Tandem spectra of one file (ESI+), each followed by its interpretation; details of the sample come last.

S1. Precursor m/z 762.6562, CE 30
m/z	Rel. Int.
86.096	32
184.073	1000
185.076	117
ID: Likely the lipid SM 38:0;O2 (C43H89N2O6P, [M+H]+). The selected precursor is its M+1 isotope peak. Confidence 0.82. Retention time: 947 s.

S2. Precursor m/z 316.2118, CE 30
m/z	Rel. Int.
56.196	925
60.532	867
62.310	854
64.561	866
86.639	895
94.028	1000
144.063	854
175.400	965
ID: Tentative composition C16H30NO5+. This scan alone may not settle the call. Some main peaks are unassigned, so the spectrum may be mixed. The spectrum may be mixed. Retention time: 948 s.

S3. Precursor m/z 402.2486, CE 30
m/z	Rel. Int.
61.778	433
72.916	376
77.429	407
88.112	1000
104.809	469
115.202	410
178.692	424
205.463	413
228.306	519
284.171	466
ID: Tentative composition C20H36NO7+. This scan alone may not settle the call. Some main peaks are unassigned, so the spectrum may be mixed. The spectrum may be mixed. Retention time: 948 s.

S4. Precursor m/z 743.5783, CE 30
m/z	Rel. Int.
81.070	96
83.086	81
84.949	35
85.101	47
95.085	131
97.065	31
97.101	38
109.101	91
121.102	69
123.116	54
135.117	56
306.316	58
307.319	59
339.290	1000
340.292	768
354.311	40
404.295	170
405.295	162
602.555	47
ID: Tentative composition C42H81NO7P+. Retention time: 948 s.

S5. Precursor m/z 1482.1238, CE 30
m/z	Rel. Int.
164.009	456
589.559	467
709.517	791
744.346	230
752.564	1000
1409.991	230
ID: Tentative composition C82H160N2NaO14P2+. This ion alone may not settle the call. Some main peaks are unassigned, so the spectrum may be mixed. Retention time: 948 s.

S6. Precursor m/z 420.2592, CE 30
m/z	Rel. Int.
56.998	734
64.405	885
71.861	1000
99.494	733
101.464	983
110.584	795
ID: Tentative composition C20H38NO8+. This scan alone may not settle the call. Some main peaks are unassigned, so the spectrum may be mixed. Retention time: 947 s.

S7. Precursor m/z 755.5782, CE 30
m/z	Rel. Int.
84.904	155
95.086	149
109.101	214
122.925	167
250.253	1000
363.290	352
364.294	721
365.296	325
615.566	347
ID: Likely the lipid PE O-38:4 (C43H80NO7P, [M+H]+). The selected precursor is its M+1 isotope peak. Confidence 0.87. Retention time: 948 s.

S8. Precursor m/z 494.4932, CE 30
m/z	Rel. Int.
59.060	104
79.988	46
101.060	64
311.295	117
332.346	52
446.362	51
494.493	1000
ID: Tentative composition C32H64NO2+. This scan alone may not settle the call. Retention time: 947 s.

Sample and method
Organism or sample type: Caenorhabditis elegans
Instrument: Thermo Orbitrap ID-X Tribrid
Medium: NGM plates with OP50, 51 mM NaCl
Time: day 1 adult
Method: positive mode lipidomics, C18
Genotype: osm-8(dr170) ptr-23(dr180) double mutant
Material: whole worms (day 1 adults)
Run details: sample source: C.Elegans tissue
Data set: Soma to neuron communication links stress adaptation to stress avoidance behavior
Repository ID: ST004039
